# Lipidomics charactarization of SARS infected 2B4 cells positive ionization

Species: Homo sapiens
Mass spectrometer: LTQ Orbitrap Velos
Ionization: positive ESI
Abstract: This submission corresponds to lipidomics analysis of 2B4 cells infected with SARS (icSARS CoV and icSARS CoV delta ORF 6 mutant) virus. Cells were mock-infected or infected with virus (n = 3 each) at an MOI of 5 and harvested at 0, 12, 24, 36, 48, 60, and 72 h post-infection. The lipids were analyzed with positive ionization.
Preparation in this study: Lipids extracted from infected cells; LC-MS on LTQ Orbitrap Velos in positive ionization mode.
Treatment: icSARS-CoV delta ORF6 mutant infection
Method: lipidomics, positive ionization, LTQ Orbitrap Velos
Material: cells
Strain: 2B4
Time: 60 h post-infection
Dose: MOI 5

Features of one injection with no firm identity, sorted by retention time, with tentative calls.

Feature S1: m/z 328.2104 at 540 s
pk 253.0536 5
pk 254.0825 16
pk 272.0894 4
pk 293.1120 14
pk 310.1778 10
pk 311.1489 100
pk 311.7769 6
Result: Ion formula C17H30NO5+; adduct and structure open. This scan alone may not settle the call. Some main peaks are unassigned, so the spectrum may be mixed.

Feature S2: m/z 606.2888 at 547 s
pk 95.0852 4
pk 97.1006 2
pk 109.1006 3
pk 113.0592 100 C6H9O2+
pk 133.0641 6 C9H9O+
pk 135.0799 9 C9H11O+
pk 173.0953 29 C12H13O+
pk 191.1054 3
pk 209.1163 38 C12H17O3+
pk 517.2410 3
Result: C31H44NO11+; most likely C31H40O11 as [M+NH4]+. No structure assigned. (p = 0.80)

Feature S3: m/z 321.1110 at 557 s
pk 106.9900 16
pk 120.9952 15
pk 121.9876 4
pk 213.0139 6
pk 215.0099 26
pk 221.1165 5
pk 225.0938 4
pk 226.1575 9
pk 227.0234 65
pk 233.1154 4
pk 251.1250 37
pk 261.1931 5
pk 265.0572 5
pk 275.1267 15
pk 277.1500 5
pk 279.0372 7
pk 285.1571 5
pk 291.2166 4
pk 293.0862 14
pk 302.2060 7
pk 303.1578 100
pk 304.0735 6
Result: Ion formula C20H17O4+; adduct and structure open. This scan alone may not settle the call. Some main peaks are unassigned, so the spectrum may be mixed.

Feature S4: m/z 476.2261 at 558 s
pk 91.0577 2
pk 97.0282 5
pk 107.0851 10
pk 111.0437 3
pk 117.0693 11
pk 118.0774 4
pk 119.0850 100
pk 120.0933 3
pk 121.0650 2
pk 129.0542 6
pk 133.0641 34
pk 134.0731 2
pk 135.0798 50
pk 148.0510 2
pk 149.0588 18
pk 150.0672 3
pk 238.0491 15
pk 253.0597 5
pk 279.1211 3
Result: Ranked ion formulas (unconfirmed): C25H34NO8+ (score 0.84, explains 89%). Under C25H34NO8+: peaks explained: 238.0491 C14H8NO3+, 149.0588 C9H9O2+, 135.0798 C9H11O+, 133.0641 C9H9O+, 129.0542 C6H9O3+, 119.0850 C9H11+, 117.0693 C9H9+, 107.0851 C8H11+, 97.0282 C5H5O2+. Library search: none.

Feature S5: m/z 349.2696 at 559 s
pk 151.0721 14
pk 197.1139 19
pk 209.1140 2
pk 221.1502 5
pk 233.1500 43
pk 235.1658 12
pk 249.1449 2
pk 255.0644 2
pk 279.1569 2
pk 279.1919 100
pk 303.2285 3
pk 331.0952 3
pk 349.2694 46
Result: Ranked ion formulas (unconfirmed): C20H38NaO3+ (score 0.23, explains 89%). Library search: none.

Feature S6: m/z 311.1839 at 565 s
pk 181.0489 3
pk 209.1162 52 C12H17O3+ (loss of C5H10O2)
pk 237.1109 100 C13H17O4+ (loss of C4H10O)
pk 255.1215 18 C13H19O5+ (loss of C4H8)
pk 293.1732 5 C17H25O4+ (loss of H2O)
pk 311.1835 3 C17H27O5+ precursor
Result: C17H27O5+; most likely C17H26O5 as [M+H]+. No structure assigned. (p = 0.83)

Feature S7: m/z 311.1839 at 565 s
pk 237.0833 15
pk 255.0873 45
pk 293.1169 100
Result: Tentative composition C17H27O5+. This scan alone may not settle the call. Some main peaks are unassigned, so the spectrum may be mixed.

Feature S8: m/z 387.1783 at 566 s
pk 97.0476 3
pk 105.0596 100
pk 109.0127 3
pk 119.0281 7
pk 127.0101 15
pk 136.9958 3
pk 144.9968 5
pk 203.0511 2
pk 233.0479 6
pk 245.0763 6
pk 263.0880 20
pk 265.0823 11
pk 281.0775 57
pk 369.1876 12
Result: Tentative composition C22H27O6+. This scan alone may not settle the call. Some main peaks are unassigned, so the spectrum may be mixed.

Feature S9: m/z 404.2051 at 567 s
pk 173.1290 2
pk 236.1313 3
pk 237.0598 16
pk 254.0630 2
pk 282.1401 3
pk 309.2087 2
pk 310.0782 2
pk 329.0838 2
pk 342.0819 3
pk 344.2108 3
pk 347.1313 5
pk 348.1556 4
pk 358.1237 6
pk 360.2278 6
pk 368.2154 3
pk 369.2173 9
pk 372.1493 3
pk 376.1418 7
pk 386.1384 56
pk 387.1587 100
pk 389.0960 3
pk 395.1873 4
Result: Tentative composition C22H30NO6+. This scan alone may not settle the call. Some main peaks are unassigned, so the spectrum may be mixed.

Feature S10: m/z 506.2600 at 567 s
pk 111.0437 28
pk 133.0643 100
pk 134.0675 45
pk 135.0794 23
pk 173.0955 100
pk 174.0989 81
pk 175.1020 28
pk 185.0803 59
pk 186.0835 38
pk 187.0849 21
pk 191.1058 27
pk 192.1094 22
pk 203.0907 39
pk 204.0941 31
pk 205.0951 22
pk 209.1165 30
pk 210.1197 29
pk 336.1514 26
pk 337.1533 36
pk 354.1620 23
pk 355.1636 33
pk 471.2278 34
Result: Small ions: 111.0437 C6H7O2+. No formula scored well. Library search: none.

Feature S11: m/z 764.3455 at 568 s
pk 101.0230 7 C4H5O3+
pk 113.0593 100 C6H9O2+
pk 133.0643 6 C9H9O+
pk 135.0798 8 C9H11O+
pk 159.0646 14 C7H11O4+
pk 173.0953 46 C12H13O+
pk 175.0592 6 C7H11O5+
pk 184.0724 5
pk 191.1061 8 C12H15O2+
pk 209.1163 8 C12H17O3+
pk 233.1006 5 C10H17O6+
pk 291.1211 3
pk 305.1521 7 C21H21O2+
pk 309.1315 3
pk 349.1637 6 C19H25O6+
pk 605.5479 2
Result: C38H54NO15+; most likely C38H50O15 as [M+NH4]+. No structure assigned. (p = 0.73)

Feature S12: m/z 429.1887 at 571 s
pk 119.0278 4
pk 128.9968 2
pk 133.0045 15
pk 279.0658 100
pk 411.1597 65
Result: Tentative composition C24H29O7+. This scan alone may not settle the call. Some main peaks are unassigned, so the spectrum may be mixed.

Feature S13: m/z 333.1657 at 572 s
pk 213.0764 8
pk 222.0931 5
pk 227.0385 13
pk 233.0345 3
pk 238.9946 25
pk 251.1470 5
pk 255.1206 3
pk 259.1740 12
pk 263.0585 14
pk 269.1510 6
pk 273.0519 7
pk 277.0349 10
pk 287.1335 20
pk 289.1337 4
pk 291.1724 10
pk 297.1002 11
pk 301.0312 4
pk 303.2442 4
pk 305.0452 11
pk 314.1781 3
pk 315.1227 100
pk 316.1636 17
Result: Tentative composition C17H26NaO5+. Some main peaks are unassigned, so the spectrum may be mixed.

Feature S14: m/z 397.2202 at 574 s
pk 107.0852 2 C8H11+
pk 119.0851 5 C9H11+
pk 123.0799 4 C8H11O+
pk 133.0643 9 C9H9O+
pk 149.0955 7 C10H13O+
pk 151.1112 4 C10H15O+
pk 155.1060 8 C9H15O2+
pk 165.0877 11
pk 167.1061 8 C10H15O2+
pk 173.0802 5 C8H13O4+
pk 177.0903 2 C11H13O2+
pk 185.0954 6 C13H13O+
pk 185.1165 3 C10H17O3+
pk 195.1009 19 C11H15O3+
pk 213.1113 6 C11H17O4+ (loss of C10H16O3)
pk 223.0955 2 C12H15O4+ (loss of C9H18O3)
pk 265.1423 19 C15H21O4+ (loss of C6H12O3)
pk 269.1713 3
pk 283.1866 2
pk 313.1635 6 C16H25O6+ (loss of C5H8O)
pk 369.2256 6 C20H33O6+ (loss of CO)
pk 397.2202 100 C21H33O7+ precursor
Result: Tentative composition C21H33O7+. (p = 0.56)

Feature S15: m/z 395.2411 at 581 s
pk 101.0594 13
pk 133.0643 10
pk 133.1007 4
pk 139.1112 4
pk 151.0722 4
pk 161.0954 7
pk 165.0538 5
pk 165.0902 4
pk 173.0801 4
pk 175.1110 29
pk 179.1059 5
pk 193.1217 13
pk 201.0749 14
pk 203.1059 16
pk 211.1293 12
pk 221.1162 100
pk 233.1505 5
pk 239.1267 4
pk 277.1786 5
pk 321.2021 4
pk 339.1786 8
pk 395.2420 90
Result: Ranked ion formulas (unconfirmed): C22H35O6+ (score 0.61, explains 85%). Under C22H35O6+: assigned ions: 339.1786 C18H27O6+, 277.1786 C17H25O3+, 221.1162 C13H17O3+, 203.1059 C13H15O2+, 201.0749 C9H13O5+, 193.1217 C12H17O2+, 179.1059 C11H15O2+, 175.1110 C12H15O+, 173.0801 C8H13O4+, 165.0902 C10H13O2+, 165.0538 C9H9O3+, 161.0954 C11H13O+, 139.1112 C9H15O+, 133.0643 C9H9O+, 101.0594 C5H9O2+. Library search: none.

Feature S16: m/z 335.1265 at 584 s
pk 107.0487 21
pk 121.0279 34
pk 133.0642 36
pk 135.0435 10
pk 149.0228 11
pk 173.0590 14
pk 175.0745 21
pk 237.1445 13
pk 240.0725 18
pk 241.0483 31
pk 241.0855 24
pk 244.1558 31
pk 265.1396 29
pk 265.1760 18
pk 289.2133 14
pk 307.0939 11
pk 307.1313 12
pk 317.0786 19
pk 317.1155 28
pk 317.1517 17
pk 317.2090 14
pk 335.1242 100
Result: Neutral losses: H2O to 317.1155, CO to 307.1313. Small ions: 107.0487 C7H7O+. No formula scored well. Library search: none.

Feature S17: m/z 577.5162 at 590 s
pk 93.0696 17 C7H9+
pk 95.0852 100 C7H11+
pk 97.1008 38 C7H13+
pk 107.0487 4 C7H7O+
pk 107.0851 13 C8H11+
pk 109.1007 55 C8H13+
pk 111.1164 12 C8H15+
pk 119.0852 6 C9H11+
pk 121.1007 33 C9H13+
pk 123.1163 27 C9H15+
pk 133.0642 6 C9H9O+
pk 135.1162 33 C10H15+
pk 137.1318 12 C10H17+
pk 149.0229 12
pk 149.1317 11 C11H17+
pk 151.1474 5 C11H19+
pk 163.1471 5 C12H19+
pk 184.0723 8
pk 193.0486 10
pk 265.2510 6 C18H33O+
pk 360.0087 27
pk 577.5159 11 C37H69O4+ precursor
Result: C37H69O4+; most likely C37H70O5 as [M+H-H2O]+. No structure assigned. (p = 0.92)

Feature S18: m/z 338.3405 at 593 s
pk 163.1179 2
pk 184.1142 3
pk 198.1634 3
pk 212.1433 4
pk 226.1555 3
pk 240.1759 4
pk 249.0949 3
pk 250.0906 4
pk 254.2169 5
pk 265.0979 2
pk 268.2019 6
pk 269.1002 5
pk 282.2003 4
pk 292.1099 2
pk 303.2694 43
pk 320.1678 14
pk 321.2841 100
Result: Ion formula C22H44NO+; adduct and structure open. This scan alone may not settle the call. Some main peaks are unassigned, so the spectrum may be mixed.

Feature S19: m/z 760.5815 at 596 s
pk 183.9912 100 C7H5O4P+•
pk 184.8599 2
pk 469.2261 3
pk 504.3132 2
pk 575.4736 67
pk 605.6052 5
pk 606.5407 38 C38H72NO4+ (loss of C4H11O4P)
pk 619.4348 2
pk 625.1840 2
pk 662.5132 3
pk 669.3145 2
pk 697.3489 2
pk 700.5098 2
pk 707.2977 3
pk 714.2316 2
pk 716.3325 2
pk 725.3714 15
pk 742.3311 14
pk 743.3321 21
Result: Probably PC 34:1, C42H82NO8P, as [M+H]+. (p = 0.89)

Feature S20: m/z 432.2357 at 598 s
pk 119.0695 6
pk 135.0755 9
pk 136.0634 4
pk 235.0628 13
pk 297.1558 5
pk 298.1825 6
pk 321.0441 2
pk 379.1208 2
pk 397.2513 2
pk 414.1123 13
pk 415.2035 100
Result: Tentative composition C24H34NO6+. This scan alone may not settle the call.

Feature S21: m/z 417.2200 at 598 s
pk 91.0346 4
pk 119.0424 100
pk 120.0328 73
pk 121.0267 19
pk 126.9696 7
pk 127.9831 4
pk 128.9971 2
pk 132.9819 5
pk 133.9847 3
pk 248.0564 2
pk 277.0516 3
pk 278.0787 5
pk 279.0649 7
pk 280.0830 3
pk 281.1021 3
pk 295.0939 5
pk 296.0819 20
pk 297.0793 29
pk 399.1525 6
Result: Tentative composition C23H33N2O3S+. This scan alone may not settle the call. Some main peaks are unassigned, so the spectrum may be mixed.

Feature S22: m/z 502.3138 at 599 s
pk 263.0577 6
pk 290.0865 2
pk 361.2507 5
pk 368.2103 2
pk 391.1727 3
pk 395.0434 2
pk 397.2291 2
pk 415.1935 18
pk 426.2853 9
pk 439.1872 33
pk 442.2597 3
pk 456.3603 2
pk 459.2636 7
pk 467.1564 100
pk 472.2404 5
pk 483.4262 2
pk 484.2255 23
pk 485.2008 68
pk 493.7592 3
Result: Ion formula C29H44NO6+; adduct and structure open. This scan alone may not settle the call. Some main peaks are unassigned, so the spectrum may be mixed.
